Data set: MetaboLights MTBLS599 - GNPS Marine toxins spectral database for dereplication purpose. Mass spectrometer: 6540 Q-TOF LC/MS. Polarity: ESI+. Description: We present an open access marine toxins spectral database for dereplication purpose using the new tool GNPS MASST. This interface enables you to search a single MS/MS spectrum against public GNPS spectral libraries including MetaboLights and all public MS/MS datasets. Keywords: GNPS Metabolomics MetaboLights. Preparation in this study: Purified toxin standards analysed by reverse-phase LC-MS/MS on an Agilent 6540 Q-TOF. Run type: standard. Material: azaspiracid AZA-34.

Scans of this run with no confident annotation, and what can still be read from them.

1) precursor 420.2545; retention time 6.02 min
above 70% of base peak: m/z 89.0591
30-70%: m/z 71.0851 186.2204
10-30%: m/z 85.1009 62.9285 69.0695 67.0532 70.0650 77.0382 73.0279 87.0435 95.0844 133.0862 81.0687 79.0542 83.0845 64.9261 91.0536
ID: Ion formula probably C24H38NO3S+. The call may need more than this one scan.
Annotated peaks: 67.0532: C5H7+ | 69.0695: C5H9+ | 70.0650: C4H8N+ | 71.0851: C5H11+ | 73.0279: C3H5O2+ | 77.0382: C6H5+ | 79.0542: C6H7+ | 85.1009: C6H13+ | 87.0435: C4H7O2+ | 91.0536: C7H7+

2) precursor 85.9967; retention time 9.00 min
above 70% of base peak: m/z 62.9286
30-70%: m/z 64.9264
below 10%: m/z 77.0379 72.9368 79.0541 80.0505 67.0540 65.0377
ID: Reads as inorganic or metal-containing ion.

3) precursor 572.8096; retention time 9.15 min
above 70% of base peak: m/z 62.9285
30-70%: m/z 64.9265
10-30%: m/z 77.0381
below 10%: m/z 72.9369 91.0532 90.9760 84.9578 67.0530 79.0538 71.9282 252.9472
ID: Reads as inorganic or metal-containing ion.

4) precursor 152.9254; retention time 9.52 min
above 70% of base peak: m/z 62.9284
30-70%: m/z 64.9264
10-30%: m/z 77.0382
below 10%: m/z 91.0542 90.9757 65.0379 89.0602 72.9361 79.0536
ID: Reads as inorganic or metal-containing ion.

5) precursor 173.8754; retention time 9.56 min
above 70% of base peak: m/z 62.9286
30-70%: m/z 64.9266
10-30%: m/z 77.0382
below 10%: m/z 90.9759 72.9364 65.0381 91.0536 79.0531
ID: Reads as inorganic or metal-containing ion.

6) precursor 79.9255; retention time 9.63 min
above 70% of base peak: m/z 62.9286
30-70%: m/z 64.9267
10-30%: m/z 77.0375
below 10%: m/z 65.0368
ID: Reads as inorganic or metal-containing ion.

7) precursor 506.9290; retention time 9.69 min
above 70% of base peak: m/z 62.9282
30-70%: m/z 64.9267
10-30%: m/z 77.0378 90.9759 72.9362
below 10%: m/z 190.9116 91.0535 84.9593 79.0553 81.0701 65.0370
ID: Reads as inorganic or metal-containing ion.
